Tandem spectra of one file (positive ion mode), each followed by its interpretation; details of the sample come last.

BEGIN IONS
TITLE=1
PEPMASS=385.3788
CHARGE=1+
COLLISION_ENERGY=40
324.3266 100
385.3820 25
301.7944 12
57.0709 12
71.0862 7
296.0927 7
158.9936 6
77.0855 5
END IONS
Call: C23H49N2O2+; most likely C23H48N2O2 as [M+H]+. No structure assigned. Retention 149 s.

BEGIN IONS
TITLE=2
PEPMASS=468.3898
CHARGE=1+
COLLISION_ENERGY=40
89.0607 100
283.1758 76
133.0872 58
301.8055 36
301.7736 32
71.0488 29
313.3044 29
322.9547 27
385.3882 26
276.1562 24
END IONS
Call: Ion formula probably C24H54NO7+. Retention 149 s.

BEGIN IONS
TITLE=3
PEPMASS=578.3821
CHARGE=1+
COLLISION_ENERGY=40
184.0737 100 C5H15NO4P+
86.0972 23 C5H12N+
125.0010 12 C2H6O4P+
227.9746 4
301.6791 4
457.8870 4
95.0731 4
383.2773 4
77.9719 3
END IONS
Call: C29H57NO8P+; most likely C29H56NO8P as [M+H]+. No structure assigned. Likely class: Glycerophospholipids. Confidence 0.81. Retention 151 s.

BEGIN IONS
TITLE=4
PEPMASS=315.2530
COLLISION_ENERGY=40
203.1285 100 C10H19O4+
139.1118 64 C9H15O+
121.1016 53 C9H13+
57.0708 51 C4H9+
69.0707 32 C5H9+
62.0610 26
185.1172 26
259.1913 24 C14H27O4+
297.3341 24
81.0704 22 C6H9+
97.0650 17 C6H9O+
301.8125 17
71.0864 16 C5H11+
97.1016 16 C7H13+
241.8017 15
301.7791 15
67.0061 14
85.1018 14 C6H13+
END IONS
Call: C18H35O4+; most likely C18H34O4 as [M+H]+. No structure assigned. Likely class: Fatty Acyls. Confidence 0.95. The spectrum may be mixed. Retention 151 s.
Candidates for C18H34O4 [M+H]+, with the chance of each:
Dibutyl sebacate, CCCCOC(=O)CCCCCCCCC(=O)OCCCC, p=0.26
bis(2-methylpropyl) decanedioate, CC(C)COC(=O)CCCCCCCCC(=O)OCC(C)C, p=0.05
10-octoxy-10-oxodecanoic acid, CCCCCCCCOC(=O)CCCCCCCCC(=O)O, p=0.04
other, p=0.65

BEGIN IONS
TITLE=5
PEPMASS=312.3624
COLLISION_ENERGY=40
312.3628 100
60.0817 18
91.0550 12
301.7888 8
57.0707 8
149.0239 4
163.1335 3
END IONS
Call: [M]+ of C21H46N; a weak lead is trimethyl(octadecyl)azanium, CCCCCCCCCCCCCCCCCC[N+](C)(C)C or something close to it. Retention 152 s.

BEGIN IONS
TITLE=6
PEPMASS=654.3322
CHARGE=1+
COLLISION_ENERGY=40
637.3086 100 C33H51O8P2+
337.0230 91
57.0708 68 C4H9+
581.2430 64
83.0499 57 C5H7O+
147.1176 41 C11H15+
525.1801 40
393.0888 39 C15H23O8P2+
301.7850 27
175.0160 25 C6H8O4P+
469.1240 23
141.0699 15 C11H9+
239.0479 14 C11H12O4P+
63.9215 12
134.8961 11
END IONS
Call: [M+NH4]+ of C33H50O8P2; best candidate, uncertain: CC(C)(C)c1ccc(OP2(=O)OCC3(CO2)COP(=O)(Oc2ccc(C(C)(C)C)cc2C(C)(C)C)OC3)c(C(C)(C)C)c1. Confidence 0.50. Retention 156 s.
Candidates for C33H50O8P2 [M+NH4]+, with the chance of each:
CC(C)(C)c1ccc(OP2(=O)OCC3(CO2)COP(=O)(Oc2ccc(C(C)(C)C)cc2C(C)(C)C)OC3)c(C(C)(C)C)c1, p=0.50
other, p=0.50

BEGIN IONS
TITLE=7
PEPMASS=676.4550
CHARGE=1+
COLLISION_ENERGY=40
184.0737 100 C5H15NO4P+
86.0972 28 C5H12N+
125.0001 17 C2H6O4P+
60.0817 5 C3H10N+
676.4543 5 C35H67NO9P+ (precursor)
END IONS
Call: Ion formula probably C35H67NO9P+. Retention 156 s.

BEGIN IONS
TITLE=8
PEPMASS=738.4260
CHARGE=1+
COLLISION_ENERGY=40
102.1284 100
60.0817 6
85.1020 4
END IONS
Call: Low-mass fragments fit 102.1284 C6H16N+. Formula candidates: C35H64NO15+ 0.34. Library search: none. Retention 156 s.

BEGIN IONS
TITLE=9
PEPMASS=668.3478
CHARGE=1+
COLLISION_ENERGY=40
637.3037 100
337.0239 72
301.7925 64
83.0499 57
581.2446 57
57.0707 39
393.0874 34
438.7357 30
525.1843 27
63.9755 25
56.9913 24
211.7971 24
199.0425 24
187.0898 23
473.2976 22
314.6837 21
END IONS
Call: Low-mass fragments fit 83.0499 C5H7O+, 57.0707 C4H9+. Formula: undetermined. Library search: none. Retention 157 s.

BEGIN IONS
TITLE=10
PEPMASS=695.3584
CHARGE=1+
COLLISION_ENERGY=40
59.0613 100 C2H7N2+
301.8058 12
656.7413 4
294.7153 3
411.3400 3
141.8706 3
END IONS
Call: Ion formula probably C35H57N2O8P2+. Another ion of the same compound would help confirm this. Confidence 0.65. Retention 157 s.

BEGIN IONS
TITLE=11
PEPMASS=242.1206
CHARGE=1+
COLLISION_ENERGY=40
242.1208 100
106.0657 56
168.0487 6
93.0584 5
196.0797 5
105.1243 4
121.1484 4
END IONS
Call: Formula candidates: C12H20NO2S+ 0.77. Top candidate: [M+H]+ of C12H19NO2S. Assuming C12H20NO2S+: assigned ions: 196.0797 C10H14NOS+, 168.0487 C8H10NOS+, 106.0657 C7H8N+. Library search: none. Retention 158 s.

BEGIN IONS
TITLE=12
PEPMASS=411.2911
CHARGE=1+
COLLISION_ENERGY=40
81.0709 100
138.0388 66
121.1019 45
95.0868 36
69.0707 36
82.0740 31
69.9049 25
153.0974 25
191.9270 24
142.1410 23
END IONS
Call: Low-mass fragments fit 121.1019 C9H13+, 69.0707 C5H9+. Formula: undetermined. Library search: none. Retention 158 s.

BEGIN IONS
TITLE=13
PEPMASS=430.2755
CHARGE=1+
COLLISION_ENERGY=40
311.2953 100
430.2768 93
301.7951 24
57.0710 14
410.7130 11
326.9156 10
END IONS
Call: Composition C24H41NNaO2S+; not identified further. Another ion of the same compound would help confirm this. Retention 159 s.

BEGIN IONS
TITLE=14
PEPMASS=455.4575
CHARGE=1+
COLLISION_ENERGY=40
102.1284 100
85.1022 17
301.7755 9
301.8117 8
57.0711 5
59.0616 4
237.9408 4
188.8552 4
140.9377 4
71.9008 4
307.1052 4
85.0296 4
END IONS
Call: Low-mass fragments fit 102.1284 C6H16N+, 85.1022 C6H13+. Formula candidates: C28H59N2O2+ 0.41. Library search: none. Retention 159 s.

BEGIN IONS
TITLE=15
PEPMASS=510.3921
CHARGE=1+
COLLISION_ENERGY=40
104.1076 100 C5H14NO+
510.3926 37 C26H57NO6P+ (precursor)
86.0972 30 C5H12N+
125.0002 18 C2H6O4P+
184.0737 17 C5H15NO4P+
60.0817 12 C3H10N+
71.0738 5
98.9850 3
END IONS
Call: C26H57NO6P+; most likely C26H56NO6P as [M+H]+. No structure assigned. Likely class: Glycerophospholipids. Confidence 0.91. Retention 160 s.

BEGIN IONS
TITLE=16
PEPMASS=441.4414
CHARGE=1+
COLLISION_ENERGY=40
88.1128 100 C5H14N+
301.7972 5
END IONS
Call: Ion formula probably C27H57N2O2+. Confidence 0.52. Retention 160 s.

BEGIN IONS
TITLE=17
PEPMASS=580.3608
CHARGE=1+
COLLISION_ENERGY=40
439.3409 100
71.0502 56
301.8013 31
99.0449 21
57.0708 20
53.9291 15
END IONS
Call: Ion formula probably C28H55NO9P+. This scan alone may not settle the call. Retention 160 s.

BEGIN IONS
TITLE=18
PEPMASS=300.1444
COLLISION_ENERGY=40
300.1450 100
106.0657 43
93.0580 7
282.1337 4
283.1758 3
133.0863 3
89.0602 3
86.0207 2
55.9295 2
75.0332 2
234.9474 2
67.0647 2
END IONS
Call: Formula candidates: C14H22NO6+ 0.88. Top candidate: [M+H]+ of C14H21NO6. Assuming C14H22NO6+: fragments: 133.0863 C6H13O3+, 106.0657 C7H8N+, 89.0602 C4H9O2+. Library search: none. Retention 161 s.

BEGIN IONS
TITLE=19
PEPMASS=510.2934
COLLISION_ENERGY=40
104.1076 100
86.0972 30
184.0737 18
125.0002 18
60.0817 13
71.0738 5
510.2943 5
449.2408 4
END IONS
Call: Low-mass fragments fit 104.1076 C5H14NO+, 86.0972 C5H12N+. Often a marker: 104.1076 (choline); isomers are possible. Formula candidates: C27H41N3NaO5+ 0.47. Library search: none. The spectrum may be mixed. Retention 161 s.

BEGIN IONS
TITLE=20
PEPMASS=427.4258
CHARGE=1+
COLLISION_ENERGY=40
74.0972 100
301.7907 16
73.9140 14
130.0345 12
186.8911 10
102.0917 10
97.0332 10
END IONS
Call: Low-mass fragments fit 102.0917 C5H12NO+, 74.0972 C4H12N+. Formula candidates: C26H55N2O2+ 0.45. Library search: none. Retention 161 s.

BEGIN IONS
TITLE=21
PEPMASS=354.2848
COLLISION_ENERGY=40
103.0759 100 C5H11O2+
59.0500 42 C3H7O+
69.0707 15 C5H9+
57.0708 14 C4H9+
55.0551 14 C4H7+
87.0447 13 C4H7O2+
83.0863 13 C6H11+
95.0862 11 C7H11+
81.0706 11 C6H9+
97.1018 11 C7H13+
67.0550 8 C5H7+
71.0863 7 C5H11+
319.2998 7
111.1174 5 C8H15+
109.1019 5 C8H13+
119.0706 4
175.1334 3
336.3268 3
END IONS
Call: C17H40NO6+; most likely C17H36O6 as [M+NH4]+. No structure assigned. Likely class: Organooxygen compounds. Confidence 0.90. Retention 162 s.
Candidates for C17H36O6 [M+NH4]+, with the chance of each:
CCCCOCCOCCOCOCCOCCOCCCC, p=0.36
other, p=0.64

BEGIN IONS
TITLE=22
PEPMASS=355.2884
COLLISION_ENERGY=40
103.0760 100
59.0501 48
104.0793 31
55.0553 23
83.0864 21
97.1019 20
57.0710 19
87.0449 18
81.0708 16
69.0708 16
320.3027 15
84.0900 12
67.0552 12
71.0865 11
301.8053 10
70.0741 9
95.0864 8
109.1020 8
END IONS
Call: C17H40NO6+; most likely C17H36O6 as [M+NH4]+. No structure assigned. Likely class: Organooxygen compounds. What was isolated is the M+1 isotope of that ion. Confidence 0.88. The spectrum may be mixed. Retention 162 s.

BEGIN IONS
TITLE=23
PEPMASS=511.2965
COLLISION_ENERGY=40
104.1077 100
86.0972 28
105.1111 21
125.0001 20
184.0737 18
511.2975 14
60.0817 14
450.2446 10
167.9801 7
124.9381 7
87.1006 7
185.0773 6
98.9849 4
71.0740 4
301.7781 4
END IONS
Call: Low-mass fragments fit 104.1077 C5H14NO+, 86.0972 C5H12N+. Often a marker: 104.1077 (choline); isomers are possible. Formula: undetermined. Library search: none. The spectrum may be mixed. Retention 162 s.

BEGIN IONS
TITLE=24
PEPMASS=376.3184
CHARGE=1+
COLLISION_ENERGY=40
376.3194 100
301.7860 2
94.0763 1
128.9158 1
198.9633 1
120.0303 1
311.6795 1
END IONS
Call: Composition C22H43NNaO2+; not identified further. Another ion of the same compound would help confirm this. Retention 163 s.

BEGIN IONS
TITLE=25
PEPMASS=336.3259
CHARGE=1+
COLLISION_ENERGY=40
81.0707 100 C6H9+
319.3003 89
95.0862 85 C7H11+
69.0708 81 C5H9+
336.3283 79 C22H42NO+ (precursor)
55.0551 65 C4H7+
83.0863 64 C6H11+
67.0551 57 C5H7+
301.2888 46
109.1016 43 C8H13+
97.1017 40 C7H13+
57.0708 38 C4H9+
123.1173 21 C9H15+
93.0708 20 C7H9+
121.1018 18 C9H13+
100.0764 17 C5H10NO+
107.0864 17 C8H11+
71.0866 17 C5H11+
END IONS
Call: A weak lead: FA 22:2 amide, C22H41NO, [M+H]+. Confidence 0.92. Retention 163 s.

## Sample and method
Source: Homo sapiens
MS platform: Thermo Q Exactive HF hybrid Orbitrap
Material: A549 cells
Strain: A549
Time: 4 days
Treatment: mock infection (DMEM only)
Project: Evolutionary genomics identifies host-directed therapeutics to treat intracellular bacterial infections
